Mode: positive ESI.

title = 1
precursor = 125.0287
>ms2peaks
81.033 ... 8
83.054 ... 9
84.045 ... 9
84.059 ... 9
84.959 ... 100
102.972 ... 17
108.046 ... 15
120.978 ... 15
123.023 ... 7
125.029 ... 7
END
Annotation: No confident match or formula. It comes off at 75 s.

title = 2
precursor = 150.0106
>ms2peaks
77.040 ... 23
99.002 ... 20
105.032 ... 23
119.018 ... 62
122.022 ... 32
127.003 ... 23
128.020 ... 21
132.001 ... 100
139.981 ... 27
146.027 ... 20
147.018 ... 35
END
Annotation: Mass differences fit H2O to 132.001. It comes off at 125 s.

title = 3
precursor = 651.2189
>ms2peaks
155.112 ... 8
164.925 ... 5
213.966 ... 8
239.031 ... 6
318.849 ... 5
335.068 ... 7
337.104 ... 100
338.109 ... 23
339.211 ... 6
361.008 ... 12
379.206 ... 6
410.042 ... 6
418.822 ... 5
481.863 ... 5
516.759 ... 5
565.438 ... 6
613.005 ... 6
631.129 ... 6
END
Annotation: Tentatively Diethylene glycol dibenzoate, O=C(OCCOCCOC(=O)c1ccccc1)c1ccccc1 (C18H18O5, [2M+Na]+). Another ion of the same compound would help confirm this. Confidence 0.68. It comes off at 283 s.
Assigned peaks: 239.031 C12H8NaO4+; 335.068 C21H12NaO3+; 337.104 C18H18NaO5+

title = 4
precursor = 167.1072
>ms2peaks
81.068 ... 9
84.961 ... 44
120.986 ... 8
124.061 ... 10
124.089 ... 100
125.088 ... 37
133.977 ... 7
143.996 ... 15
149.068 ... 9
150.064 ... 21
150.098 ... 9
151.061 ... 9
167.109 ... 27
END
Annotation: C10H15O2+; most likely C10H14O2 as [M+H]+. No structure assigned. It comes off at 409 s.

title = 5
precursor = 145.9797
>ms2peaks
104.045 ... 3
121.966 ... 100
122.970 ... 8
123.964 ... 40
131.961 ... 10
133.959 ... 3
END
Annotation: Reads as inorganic or metal-containing ion. Confidence 0.80. It comes off at 561 s.

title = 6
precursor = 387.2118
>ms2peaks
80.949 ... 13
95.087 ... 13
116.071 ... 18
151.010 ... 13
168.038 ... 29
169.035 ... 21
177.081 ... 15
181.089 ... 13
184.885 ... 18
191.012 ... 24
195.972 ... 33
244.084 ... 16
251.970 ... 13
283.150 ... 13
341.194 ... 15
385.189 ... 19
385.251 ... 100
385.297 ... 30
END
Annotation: By mass alone: 116.071 C5H10NO2+. It comes off at 593 s.

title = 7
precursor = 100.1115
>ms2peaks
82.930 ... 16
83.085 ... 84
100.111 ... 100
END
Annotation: Ion formula probably C6H14N+. This scan alone may not settle the call. Confidence 0.81. It comes off at 599 s.
Assigned peaks: 83.085 C6H11+ loss of NH3; 100.111 C6H14N+ (precursor)

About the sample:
Instrument: impact
Study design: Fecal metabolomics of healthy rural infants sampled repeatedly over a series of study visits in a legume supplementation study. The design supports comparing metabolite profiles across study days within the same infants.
Run type: blank
Method: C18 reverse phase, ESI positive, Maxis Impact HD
Data set: Malawi Legume Study
Keywords: Stool, metabolomics
